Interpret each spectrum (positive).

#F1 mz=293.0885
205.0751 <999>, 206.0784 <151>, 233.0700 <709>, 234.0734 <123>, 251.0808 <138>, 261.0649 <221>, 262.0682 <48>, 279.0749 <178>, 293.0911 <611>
Likely formula C17H12N2O3 ([M+H]+, ion C17H13N2O3+). Confidence 0.75. Observed at 9.5 min.
Peak assignments: m/z 293.0911 precursor; m/z 279.0749 C16H11N2O3+ (loss of CH2); m/z 261.0649 C16H9N2O2+ (loss of CH4O); m/z 251.0808 C15H11N2O2+ (loss of C2H2O); m/z 233.0700 C15H9N2O+ (loss of C2H4O2); m/z 205.0751 C14H9N2+ (loss of C3H4O3)

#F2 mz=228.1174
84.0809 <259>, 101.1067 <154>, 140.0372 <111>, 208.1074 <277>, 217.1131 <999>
Low-mass fragments fit 101.1067 C5H13N2+, 84.0809 C5H10N+. Commonly read as 84.0809 (lysine or pipecolate immonium), though other structures fit. No formula scored well. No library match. Observed at 9.5 min.

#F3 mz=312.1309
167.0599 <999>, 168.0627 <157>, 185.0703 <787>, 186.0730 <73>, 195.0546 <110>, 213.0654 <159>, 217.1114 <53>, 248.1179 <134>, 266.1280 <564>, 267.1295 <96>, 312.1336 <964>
[M+H]+ of C17H17N3O3; best candidate, uncertain: CC(C)C(NC(=O)c1cc2c(cn1)[nH]c1ccccc12)C(=O)O. Confidence 0.58. Observed at 9.5 min.
Ranked candidates for C17H17N3O3 [M+H]+: CC(C)C(NC(=O)c1cc2c(cn1)[nH]c1ccccc12)C(=O)O 0.58; CC(C)C(NC(=O)c1nccc2c1[nH]c1ccccc12)C(=O)O (in silico) 0.05; other 0.37
Peak assignments: m/z 312.1336 precursor; m/z 266.1280 C16H16N3O+ (loss of CH2O2); m/z 248.1179 C16H14N3+ (loss of CH2O2 + H2O); m/z 213.0654 C12H9N2O2+ (loss of C5H9NO); m/z 195.0546 C12H7N2O+; m/z 185.0703 C11H9N2O+; m/z 167.0599 C11H7N2+

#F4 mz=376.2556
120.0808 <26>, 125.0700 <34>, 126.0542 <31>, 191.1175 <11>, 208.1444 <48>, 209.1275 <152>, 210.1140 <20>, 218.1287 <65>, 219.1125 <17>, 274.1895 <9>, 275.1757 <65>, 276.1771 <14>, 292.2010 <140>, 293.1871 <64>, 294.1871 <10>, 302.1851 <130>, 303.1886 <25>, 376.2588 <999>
[M+H]+ of C21H33N3O3, probably CC(C)(C)C(=O)Nc1cc(NC(=O)C(C)(C)C)cc(NC(=O)C(C)(C)C)c1. Class: Benzene and substituted derivatives. Confidence 0.71. Observed at 9.4 min.
Ranked candidates for C21H33N3O3 [M+H]+: CC(C)(C)C(=O)Nc1cc(NC(=O)C(C)(C)C)cc(NC(=O)C(C)(C)C)c1 0.71; other 0.29
Peak assignments: m/z 376.2588 precursor; m/z 302.1851 C17H24N3O2+ (loss of C4H10O); m/z 294.1871 C20H24NO+ (loss of CH10N2O2); m/z 292.2010 C16H26N3O2+ (piece *Nc1cc(NC(=O)C(C)(C)C)cc(NC(=O)C(C)(C)C)c1); m/z 275.1757 C16H23N2O2+ (piece *c1cc(NC(=O)C(C)(C)C)cc(NC(=O)C(C)(C)C)c1); m/z 274.1895 C16H24N3O+; m/z 219.1125 C12H15N2O2+; m/z 218.1287 C12H16N3O+; m/z 210.1140 C11H16NO3+; m/z 209.1275 C11H17N2O2+; m/z 208.1444 C11H18N3O+; m/z 191.1175 C11H15N2O+; m/z 126.0542 C6H8NO2+; m/z 125.0700 C6H9N2O+; m/z 120.0808 C8H10N+

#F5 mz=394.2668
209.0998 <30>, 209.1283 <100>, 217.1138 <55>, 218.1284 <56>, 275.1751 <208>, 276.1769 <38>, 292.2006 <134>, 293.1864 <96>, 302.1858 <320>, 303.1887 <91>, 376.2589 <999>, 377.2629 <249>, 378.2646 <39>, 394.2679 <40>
Likely formula C21H35N3O4 ([M+H]+, ion C21H36N3O4+). Confidence 0.81. Observed at 9.5 min.
Ranked candidates for C21H35N3O4 [M+H]+: CC(C)(C)C(=O)NCC1OC(Cc2cc(CN3CCCCC3)on2)CCC1O (in silico) 0.10; other 0.90
Peak assignments: m/z 394.2679 precursor; m/z 376.2589 C21H34N3O3+ (loss of H2O); m/z 293.1864 C16H25N2O3+; m/z 292.2006 C16H26N3O2+; m/z 275.1751 C16H23N2O2+; m/z 218.1284 C12H16N3O+; m/z 209.1283 C11H17N2O2+

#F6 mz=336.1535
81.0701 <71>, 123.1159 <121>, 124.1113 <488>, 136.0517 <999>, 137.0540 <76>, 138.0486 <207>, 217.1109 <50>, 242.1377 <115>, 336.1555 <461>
Ion formula probably C15H27ClNO5+. Confidence 0.50. Observed at 9.5 min.
Ranked candidates for C15H26ClNO5 [M+H]+: CC1(C)CC(OC(=O)CCC(=O)O)CC(C)(C)N1OCCCl (in silico) 0.15; other 0.85
Peak assignments: m/z 336.1555 precursor; m/z 242.1377 C12H20NO4+ (loss of C3H7ClO); m/z 136.0517 C5H11ClNO+; m/z 124.1113 C8H14N+; m/z 123.1159 C9H15+; m/z 81.0701 C6H9+

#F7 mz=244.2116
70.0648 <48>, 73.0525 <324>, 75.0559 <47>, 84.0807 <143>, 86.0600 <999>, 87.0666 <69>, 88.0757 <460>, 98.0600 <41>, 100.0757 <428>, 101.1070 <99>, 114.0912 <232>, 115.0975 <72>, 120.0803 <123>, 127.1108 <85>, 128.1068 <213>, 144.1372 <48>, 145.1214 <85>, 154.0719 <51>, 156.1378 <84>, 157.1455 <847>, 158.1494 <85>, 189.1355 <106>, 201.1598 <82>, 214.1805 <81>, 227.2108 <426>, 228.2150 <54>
Low-mass fragments fit 101.1070 C5H13N2+. No formula scored well. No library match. Observed at 9.4 min.

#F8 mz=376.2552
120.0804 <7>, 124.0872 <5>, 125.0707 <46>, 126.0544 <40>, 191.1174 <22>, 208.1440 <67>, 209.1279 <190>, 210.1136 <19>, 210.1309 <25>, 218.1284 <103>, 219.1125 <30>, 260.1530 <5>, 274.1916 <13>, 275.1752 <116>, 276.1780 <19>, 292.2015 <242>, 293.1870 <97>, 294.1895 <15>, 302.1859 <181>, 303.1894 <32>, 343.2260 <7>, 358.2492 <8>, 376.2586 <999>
[M+H]+ of C21H33N3O3, probably CC(C)(C)C(=O)Nc1cc(NC(=O)C(C)(C)C)cc(NC(=O)C(C)(C)C)c1. Class: Benzene and substituted derivatives. Confidence 0.71. Observed at 9.4 min.
Ranked candidates for C21H33N3O3 [M+H]+: CC(C)(C)C(=O)Nc1cc(NC(=O)C(C)(C)C)cc(NC(=O)C(C)(C)C)c1 0.71; other 0.29
Peak assignments: m/z 376.2586 precursor; m/z 302.1859 C17H24N3O2+ (loss of C4H10O); m/z 292.2015 C16H26N3O2+ (piece *Nc1cc(NC(=O)C(C)(C)C)cc(NC(=O)C(C)(C)C)c1); m/z 275.1752 C16H23N2O2+ (piece *c1cc(NC(=O)C(C)(C)C)cc(NC(=O)C(C)(C)C)c1); m/z 274.1916 C16H24N3O+; m/z 219.1125 C12H15N2O2+; m/z 218.1284 C12H16N3O+; m/z 210.1136 C11H16NO3+; m/z 209.1279 C11H17N2O2+; m/z 208.1440 C11H18N3O+; m/z 191.1174 C11H15N2O+; m/z 126.0544 C6H8NO2+; m/z 125.0707 C6H9N2O+

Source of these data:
Organism or sample type: Burkholderia
MS platform: impact
This injection: time: 48 h; extract: ethyl acetate; medium: LB; strain: Burkholderia cenocepacia K56-2
Study: Burkholderia trimethoprim LB
Repository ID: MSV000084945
